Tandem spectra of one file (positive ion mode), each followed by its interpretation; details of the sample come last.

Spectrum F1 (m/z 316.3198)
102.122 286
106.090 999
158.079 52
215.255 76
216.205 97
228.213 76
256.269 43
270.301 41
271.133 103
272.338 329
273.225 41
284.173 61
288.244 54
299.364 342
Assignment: Tentative composition C19H42NO2+. A better scan would help confirm this. Some main peaks are unassigned, so the spectrum may be mixed. RT = 687 s

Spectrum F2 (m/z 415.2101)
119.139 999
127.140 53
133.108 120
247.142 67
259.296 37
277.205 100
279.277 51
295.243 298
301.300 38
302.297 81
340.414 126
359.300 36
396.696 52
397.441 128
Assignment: Tentative composition C24H31O6+. A better scan would help confirm this. Some main peaks are unassigned, so the spectrum may be mixed. RT = 688 s

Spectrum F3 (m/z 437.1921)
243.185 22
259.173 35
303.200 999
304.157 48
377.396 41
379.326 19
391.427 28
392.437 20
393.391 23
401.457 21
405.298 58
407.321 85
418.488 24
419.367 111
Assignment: Tentative composition C24H30NaO6+. Another ion of the same compound would help confirm this. Some main peaks are unassigned, so the spectrum may be mixed. RT = 688 s

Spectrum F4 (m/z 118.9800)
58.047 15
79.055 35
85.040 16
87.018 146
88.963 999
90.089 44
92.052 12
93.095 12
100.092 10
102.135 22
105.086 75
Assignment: Reads as inorganic or metal-containing ion. A better scan would help confirm this. Confidence 0.78. RT = 688 s

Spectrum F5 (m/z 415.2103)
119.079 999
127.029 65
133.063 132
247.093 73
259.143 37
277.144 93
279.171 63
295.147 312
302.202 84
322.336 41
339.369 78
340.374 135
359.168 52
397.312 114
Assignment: Tentative composition C24H31O6+. A better scan would help confirm this. Some main peaks are unassigned, so the spectrum may be mixed. RT = 689 s

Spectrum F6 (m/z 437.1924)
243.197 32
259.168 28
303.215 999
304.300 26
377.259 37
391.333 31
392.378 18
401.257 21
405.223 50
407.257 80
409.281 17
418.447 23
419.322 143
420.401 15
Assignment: Tentative composition C24H30NaO6+. Another ion of the same compound would help confirm this. Some main peaks are unassigned, so the spectrum may be mixed. RT = 689 s

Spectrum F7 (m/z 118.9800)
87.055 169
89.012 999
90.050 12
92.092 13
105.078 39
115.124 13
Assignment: Reads as inorganic or metal-containing ion. A better scan would help confirm this. Confidence 0.78. RT = 689 s

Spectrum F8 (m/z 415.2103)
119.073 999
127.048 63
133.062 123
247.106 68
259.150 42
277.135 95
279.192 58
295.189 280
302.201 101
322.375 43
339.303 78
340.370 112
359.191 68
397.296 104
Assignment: Tentative composition C24H31O6+. A better scan would help confirm this. Some main peaks are unassigned, so the spectrum may be mixed. RT = 690 s

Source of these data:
Source: Homo sapiens
Instrument: LTQ Orbitrap Velos (Thermo Scientific)
Material: maternal plasma
Dataset: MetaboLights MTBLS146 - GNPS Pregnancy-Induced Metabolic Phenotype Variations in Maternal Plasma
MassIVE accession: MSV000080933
